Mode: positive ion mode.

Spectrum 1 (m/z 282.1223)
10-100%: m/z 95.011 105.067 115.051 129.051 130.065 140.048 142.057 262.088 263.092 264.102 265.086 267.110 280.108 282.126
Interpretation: Formula: undetermined. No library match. RT = 7.4 min

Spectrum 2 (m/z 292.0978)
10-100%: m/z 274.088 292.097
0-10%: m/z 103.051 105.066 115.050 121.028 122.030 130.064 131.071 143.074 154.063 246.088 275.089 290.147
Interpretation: C18H14NO3+; most likely C18H13NO3 as [M+H]+. No structure assigned. RT = 7.7 min

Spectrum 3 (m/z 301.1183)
10-100%: m/z 283.108 [C16H15N2O3+ (loss of H2O)] 284.112
0-10%: m/z 107.047 115.055 130.062 131.069 140.048 167.059 [C11H7N2+] 169.087 265.098 285.114 299.142
Interpretation: Tentatively 3,4,5-trihydroxy-1-(9H-pyrido[3,4-b]indol-1-yl)pentan-1-one, O=C(CC(O)C(O)CO)c1nccc2c1[nH]c1ccccc12 (C16H16N2O4, [M+H]+). This scan alone may not settle the call. RT = 6.9 min.
Candidates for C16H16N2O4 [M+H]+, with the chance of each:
52% 3,4,5-trihydroxy-1-(9H-pyrido[3,4-b]indol-1-yl)pentan-1-one, O=C(CC(O)C(O)CO)c1nccc2c1[nH]c1ccccc12
6% 3,4,5-trihydroxy-2-(9H-pyrido[3,4-b]indol-1-yl)pentanal, O=CC(c1nccc2c1[nH]c1ccccc12)C(O)C(O)CO
42% other

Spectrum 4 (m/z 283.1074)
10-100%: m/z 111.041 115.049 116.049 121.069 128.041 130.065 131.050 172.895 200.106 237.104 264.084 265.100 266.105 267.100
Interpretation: The ion is C16H15N2O3+. This ion alone may not settle the call. RT = 6.2 min

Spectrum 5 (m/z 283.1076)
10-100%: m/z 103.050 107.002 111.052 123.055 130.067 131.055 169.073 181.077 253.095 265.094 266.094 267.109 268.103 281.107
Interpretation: Neutral losses: H2O to 265.094, CH2O to 253.095. Formula: undetermined. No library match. RT = 7.6 min

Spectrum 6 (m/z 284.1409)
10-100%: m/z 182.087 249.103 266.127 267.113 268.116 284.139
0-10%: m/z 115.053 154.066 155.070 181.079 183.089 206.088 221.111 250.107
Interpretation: Likely metal adduct ion. RT = 6.4 min

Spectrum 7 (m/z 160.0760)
10-100%: m/z 89.031 91.050 103.046 116.051 [C8H6N+ (loss of C2H4O)] 117.057 118.064 [C8H8N+ (loss of C2H2O)] 119.078 144.044 [C9H6NO+ (loss of CH4)]
0-10%: m/z 106.066 [C7H8N+ (loss of C3H2O)] 129.050 130.054 131.068 132.071 145.028
Interpretation: C10H10NO+; most likely C10H9NO as [M+H]+. No structure assigned. This scan alone may not settle the call. RT = 7.1 min

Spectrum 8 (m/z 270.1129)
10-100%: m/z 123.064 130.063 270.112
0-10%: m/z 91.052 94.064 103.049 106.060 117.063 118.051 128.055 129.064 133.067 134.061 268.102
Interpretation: Best ion formula, uncertain: C16H16NO3+. RT = 7.7 min

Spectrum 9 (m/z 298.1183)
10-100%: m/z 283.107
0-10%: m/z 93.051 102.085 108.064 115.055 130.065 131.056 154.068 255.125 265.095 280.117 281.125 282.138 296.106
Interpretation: The ion is C16H16N3O3+. This ion alone may not settle the call. RT = 6.6 min

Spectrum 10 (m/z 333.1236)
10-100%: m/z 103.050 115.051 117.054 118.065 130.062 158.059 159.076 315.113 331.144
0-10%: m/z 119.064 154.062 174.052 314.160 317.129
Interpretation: Neutral losses: H2O to 315.113. Candidate ion formulas, none certain: C20H17N2O3+ 0.80; C12H21N4O5S+ 0.14. If right, neutral C20H16N2O3, [M+H]+. Under C20H17N2O3+: peaks explained: 315.113 C20H15N2O2+, 174.052 C10H8NO2+, 158.059 C10H8NO+, 118.065 C8H8N+, 117.054 C5H9O3+, 115.051 C4H7N2O2+, 103.050 C3H7N2O2+. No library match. RT = 7.7 min

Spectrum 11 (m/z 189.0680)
10-100%: m/z 89.034 [C2H5N2O2+] 116.049 [C8H6N+ (loss of C2H3NO2)] 117.047 118.064 [C8H8N+ (loss of C2HNO2)] 130.065 [C9H8N+ (loss of CHNO2)] 131.068
0-10%: m/z 90.034 91.049 95.014 102.041 103.043 112.020 172.080 173.032 [C9H5N2O2+ (loss of CH4)]
Interpretation: C10H9N2O2+; most likely C10H8N2O2 as [M+H]+. No structure assigned. This scan alone may not settle the call. RT = 6.8 min

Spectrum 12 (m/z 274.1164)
10-100%: m/z 103.051 [C3H7N2O2+] 115.052 [C9H7+] 130.064 [C9H8N+] 131.066 255.110
0-10%: m/z 117.050 121.079 128.047 129.063 154.065 [C11H8N+] 168.068 182.083 256.115 257.107
Interpretation: Best ion formula, uncertain: C14H16N3O3+. RT = 6.2 min

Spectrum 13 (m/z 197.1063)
10-100%: m/z 97.022 105.063 107.061 [C6H7N2+ (loss of C7H6)] 111.041 114.048 115.052 [C9H7+ (loss of C4H6N2)] 116.056 127.053 [C10H7+ (loss of C3H6N2)] 130.063 [C9H8N+ (loss of C4H5N)] 135.090 154.064 [C11H8N+ (loss of C2H5N)] 155.067 181.076 [C12H9N2+ (loss of CH4)] 182.086
Interpretation: Best ion formula, uncertain: C13H13N2+. RT = 7.8 min

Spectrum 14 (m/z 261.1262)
10-100%: m/z 91.049 [C2H7N2O2+] 103.051 [C3H7N2O2+] 107.049 [C7H7O+] 120.080 [C8H10N+] 261.124 [C14H17N2O3+ precursor]
0-10%: m/z 96.041 98.053 104.051 114.043 117.060 119.062 121.083 136.072 187.118
Interpretation: Best ion formula, uncertain: C14H17N2O3+. RT = 6.7 min

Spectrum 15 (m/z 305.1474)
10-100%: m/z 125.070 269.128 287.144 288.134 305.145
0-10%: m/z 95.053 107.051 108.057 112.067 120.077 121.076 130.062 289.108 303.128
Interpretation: Formula: undetermined. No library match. RT = 7.3 min

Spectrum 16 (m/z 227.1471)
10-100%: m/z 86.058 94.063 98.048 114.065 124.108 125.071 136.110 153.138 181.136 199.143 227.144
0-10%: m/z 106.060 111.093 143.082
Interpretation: Low-mass fragments fit 86.058 C4H8NO+. Formula: undetermined. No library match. RT = 6.3 min

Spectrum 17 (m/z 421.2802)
10-100%: m/z 98.056 114.090 [C6H12NO+] 127.085 [C6H11N2O+] 138.127 [C9H16N+] 154.074 183.151 211.151
0-10%: m/z 110.060 [C6H8NO+] 115.093 139.131 155.079 155.154 [C9H19N2+] 166.123 [C10H16NO+] 212.154
Interpretation: Best ion formula, uncertain: C22H37N4O4+. RT = 7.8 min.
Candidates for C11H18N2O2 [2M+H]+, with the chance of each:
30% Cyclo(proline-leucine), CC(C)CC1NC(=O)C2CCCN2C1=O
70% other

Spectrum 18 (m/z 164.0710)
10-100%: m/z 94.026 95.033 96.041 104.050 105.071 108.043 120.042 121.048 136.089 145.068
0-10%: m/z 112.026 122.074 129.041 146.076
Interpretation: C9H10NO2+; most likely C9H9NO2 as [M+H]+. No structure assigned. Some main peaks are unassigned, so the spectrum may be mixed. RT = 7.0 min

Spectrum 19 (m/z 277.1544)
10-100%: m/z 91.051 [C2H7N2O2+] 107.049 [C7H7O+] 108.050 114.038 119.048 [C8H7O+] 136.074 [C8H10NO+] 261.062 277.155 [C15H21N2O3+ precursor]
0-10%: m/z 92.054 103.052 109.069 115.050 [C4H7N2O2+] 121.068 130.060
Interpretation: Likely Cyclo(Tyr-Leu), CC(C)CC1NC(=O)C(Cc2ccc(O)cc2)NC1=O or a close isomer (C15H20N2O3, [M+H]+). Class: Carboxylic acids and derivatives. RT = 7.7 min.
Candidates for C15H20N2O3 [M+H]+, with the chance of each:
42% Cyclo(Tyr-Leu), CC(C)CC1NC(=O)C(Cc2ccc(O)cc2)NC1=O
14% CCC(C)C1NC(=O)C(Cc2ccc(O)cc2)NC1=O
44% other

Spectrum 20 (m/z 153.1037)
10-100%: m/z 94.057 95.062 99.008 107.058 [C6H7N2+ (loss of C2H6O)] 108.071 111.051 115.053 119.059 [C7H7N2+ (loss of CH6O)] 120.069 122.082 123.096 124.085 135.090 [C8H11N2+ (loss of H2O)] 136.129
Interpretation: C8H13N2O+; most likely C8H12N2O as [M+H]+. No structure assigned. This scan alone may not settle the call. RT = 6.2 min.
Candidates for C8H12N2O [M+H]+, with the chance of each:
6% CCc1cnc(CCO)cn1 (in silico)
5% Cc1cncc(CCCO)n1 (in silico)
89% other

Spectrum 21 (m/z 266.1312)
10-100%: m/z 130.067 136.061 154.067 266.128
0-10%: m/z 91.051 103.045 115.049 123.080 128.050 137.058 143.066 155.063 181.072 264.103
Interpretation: Candidate ion formulas, none certain: C13H17FN3O2+ 0.26. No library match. RT = 7.8 min

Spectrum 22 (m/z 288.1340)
10-100%: m/z 103.054 [C8H7+] 130.064 [C9H8N+]
0-10%: m/z 91.055 [C7H7+] 106.996 111.041 115.052 [C9H7+] 120.037 122.073 131.065 269.101 269.180 270.115 272.109 286.145
Interpretation: Best ion formula, uncertain: C15H18N3O3+. RT = 6.7 min

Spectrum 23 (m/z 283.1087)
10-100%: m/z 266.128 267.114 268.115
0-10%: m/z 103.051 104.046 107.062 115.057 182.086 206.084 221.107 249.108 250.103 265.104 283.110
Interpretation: Best ion formula, uncertain: C14H16N2NaO3+. This ion alone may not settle the call. Some main peaks are unassigned, so the spectrum may be mixed. RT = 6.7 min

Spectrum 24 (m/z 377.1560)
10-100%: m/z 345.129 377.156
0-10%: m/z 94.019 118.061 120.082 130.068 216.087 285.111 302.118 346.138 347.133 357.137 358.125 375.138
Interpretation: Neutral losses: CH4O to 345.129. Candidate ion formulas, none certain: C16H29N2O4S2+ 0.10. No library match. RT = 7.2 min

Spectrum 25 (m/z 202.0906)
10-100%: m/z 95.056 115.053 [C9H7+ (loss of H9NO2S)] 116.056 117.054 130.065 [C9H8N+ (loss of H8O2S)] 142.063 143.073
0-10%: m/z 96.065 104.046 106.996 118.061 131.067 132.077 160.084
Interpretation: Best ion formula, uncertain: C9H16NO2S+. This scan alone may not settle the call. RT = 6.8 min

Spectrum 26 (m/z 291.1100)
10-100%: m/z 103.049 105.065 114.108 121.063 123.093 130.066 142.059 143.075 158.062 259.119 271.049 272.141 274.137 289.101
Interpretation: Best ion formula, uncertain: C18H15N2O2+. This scan alone may not settle the call. RT = 6.3 min

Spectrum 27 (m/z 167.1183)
10-100%: m/z 94.058 106.063 [C7H8N+ (loss of C2H7NO)] 107.060 [C6H7N2+ (loss of C3H8O)] 109.058 119.060 [C7H7N2+ (loss of C2H8O)] 121.076 [C7H9N2+ (loss of C2H6O)] 122.080 123.089 [C7H11N2+ (loss of C2H4O)] 134.083 135.093 [C8H11N2+ (loss of CH4O)] 136.103 137.107 [C8H13N2+ (loss of CH2O)] 149.106 [C9H13N2+ (loss of H2O)] 150.110
Interpretation: C9H15N2O+; most likely C9H14N2O as [M+H]+. No structure assigned. RT = 7.4 min

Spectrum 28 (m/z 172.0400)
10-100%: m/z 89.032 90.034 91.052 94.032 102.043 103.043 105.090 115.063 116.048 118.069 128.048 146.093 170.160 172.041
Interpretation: Best ion formula, uncertain: C10H6NO2+. This ion alone may not settle the call. Some main peaks are unassigned, so the spectrum may be mixed. RT = 6.9 min

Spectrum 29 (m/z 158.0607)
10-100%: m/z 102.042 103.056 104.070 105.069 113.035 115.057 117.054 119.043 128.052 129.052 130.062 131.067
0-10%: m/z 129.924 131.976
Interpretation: Best ion formula, uncertain: C10H8NO+. This scan alone may not settle the call. Some main peaks are unassigned, so the spectrum may be mixed. RT = 7.7 min

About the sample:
Sample origin: Bacteria (unidentified marine isolate)
Acquired on: micrOTOF-Q II
Preparation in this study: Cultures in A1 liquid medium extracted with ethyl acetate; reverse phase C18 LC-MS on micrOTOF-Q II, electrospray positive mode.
Sample: medium: A1 liquid medium; extract: ethyl acetate; material: bacterial culture extract; method: C18 reverse phase, ESI positive, micrOTOF-Q II; insecticidal activity class: C
Project: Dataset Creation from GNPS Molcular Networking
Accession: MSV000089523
